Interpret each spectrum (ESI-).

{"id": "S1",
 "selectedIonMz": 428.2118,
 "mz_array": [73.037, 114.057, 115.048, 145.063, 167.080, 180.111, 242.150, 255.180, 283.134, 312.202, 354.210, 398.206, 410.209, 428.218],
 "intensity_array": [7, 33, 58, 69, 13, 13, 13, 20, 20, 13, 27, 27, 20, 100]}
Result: C18H30N5O7-; most likely C18H31N5O7 as [M-H]-. No structure assigned. A better scan would help confirm this. tR 6.6 min.

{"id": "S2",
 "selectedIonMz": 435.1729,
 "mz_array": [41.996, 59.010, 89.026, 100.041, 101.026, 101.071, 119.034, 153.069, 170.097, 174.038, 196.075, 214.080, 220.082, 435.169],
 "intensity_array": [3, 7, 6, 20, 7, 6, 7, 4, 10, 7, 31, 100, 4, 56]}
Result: Small ions: 101.071 C4H9N2O-, 100.041 C4H6NO2-. tR 6.7 min.

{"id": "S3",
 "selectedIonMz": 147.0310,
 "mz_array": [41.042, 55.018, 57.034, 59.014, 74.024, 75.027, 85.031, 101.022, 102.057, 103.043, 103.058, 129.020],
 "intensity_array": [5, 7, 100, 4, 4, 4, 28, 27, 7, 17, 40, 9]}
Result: Fragments: 129.020 C5H5O4-, 57.034 C3H5O-, 55.018 C3H3O-. The ion is C5H7O5-. The spectrum may be mixed. tR 6.7 min.

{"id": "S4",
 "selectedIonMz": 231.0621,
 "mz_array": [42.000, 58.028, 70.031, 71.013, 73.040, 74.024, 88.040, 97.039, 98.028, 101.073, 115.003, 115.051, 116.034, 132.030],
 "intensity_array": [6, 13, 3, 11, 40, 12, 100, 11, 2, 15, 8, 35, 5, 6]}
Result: Main product ions: 115.051 C4H7N2O2-, 101.073 C4H9N2O-, 88.040 C3H6NO2-, 73.040 C2H5N2O-. Likely 2-[(2-acetamidoacetyl)amino]butanedioic acid, CC(=O)NCC(=O)NC(CC(=O)O)C(=O)O or a close isomer (C8H12N2O6, [M-H]-). Likely class: Carboxylic acids and derivatives. tR 6.7 min.
Ranked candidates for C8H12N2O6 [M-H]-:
- 0.74 2-[(2-acetamidoacetyl)amino]butanedioic acid, CC(=O)NCC(=O)NC(CC(=O)O)C(=O)O
- 0.26 something else

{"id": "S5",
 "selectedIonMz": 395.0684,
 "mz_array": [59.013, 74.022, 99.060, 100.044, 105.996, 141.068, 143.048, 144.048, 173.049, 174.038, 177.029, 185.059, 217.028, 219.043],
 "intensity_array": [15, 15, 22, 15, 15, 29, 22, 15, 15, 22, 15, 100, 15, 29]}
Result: Small ions: 59.013 C2H3O2-. tR 6.7 min.

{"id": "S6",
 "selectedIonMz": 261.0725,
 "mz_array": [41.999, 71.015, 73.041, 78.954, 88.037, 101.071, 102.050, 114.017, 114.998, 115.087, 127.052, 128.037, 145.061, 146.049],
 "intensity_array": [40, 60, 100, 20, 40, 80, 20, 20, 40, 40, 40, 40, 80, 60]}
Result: Peaks explained: 145.061 C5H9N2O3-, 101.071 C4H9N2O-, 73.041 C2H5N2O-. Ion formula probably C9H13N2O7-. Likely class: Carboxylic acids and derivatives. tR 6.7 min.
Ranked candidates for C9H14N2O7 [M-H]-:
- 0.34 Glutamylaspartate, NC(CCC(=O)NC(CC(=O)O)C(=O)O)C(=O)O
- 0.05 NC(CCC(=O)O)C(=O)NC(CC(=O)O)C(=O)O
- 0.61 something else

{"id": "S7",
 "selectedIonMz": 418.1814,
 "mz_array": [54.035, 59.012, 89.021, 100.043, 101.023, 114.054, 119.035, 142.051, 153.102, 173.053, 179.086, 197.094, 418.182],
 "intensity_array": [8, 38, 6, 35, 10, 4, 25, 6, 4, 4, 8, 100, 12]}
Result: Peaks explained: 197.094 C9H13N2O3-, 179.086 C14H11-, 142.051 C6H8NO3-, 119.035 C4H7O4-, 54.035 C3H4N-. C17H28N3O9-; most likely C17H29N3O9 as [M-H]-. No structure assigned. tR 6.6 min.
Ranked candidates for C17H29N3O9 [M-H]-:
- 0.11 CC(=O)NC1C(OC(C)C(N)C(=O)N2CCCC2C(=O)O)OC(CO)C(O)C1O (in silico)
- 0.07 CC(=O)NC1C(OC(C)C(NC(=O)C2CCCN2)C(=O)O)OC(CO)C(O)C1O (in silico)
- 0.82 something else

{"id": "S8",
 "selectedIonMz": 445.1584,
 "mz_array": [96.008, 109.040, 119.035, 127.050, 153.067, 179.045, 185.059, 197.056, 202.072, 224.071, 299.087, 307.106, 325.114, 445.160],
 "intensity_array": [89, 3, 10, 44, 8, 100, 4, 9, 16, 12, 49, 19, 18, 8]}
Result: Reads as metal adduct ion. tR 6.6 min.

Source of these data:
Source: Homo sapiens
Mass spectrometer: ABI Sciex 6600 TripleTOF
This injection: material: Cultured cells; genotype: circLARP2 knockout; strain: PLC/PRF/5 (PLC) hepatocellular carcinoma cell line; chromatography: HILIC; ACQUITY UPLC BEH Amide (100 x 2.1mm,1.7um)
Data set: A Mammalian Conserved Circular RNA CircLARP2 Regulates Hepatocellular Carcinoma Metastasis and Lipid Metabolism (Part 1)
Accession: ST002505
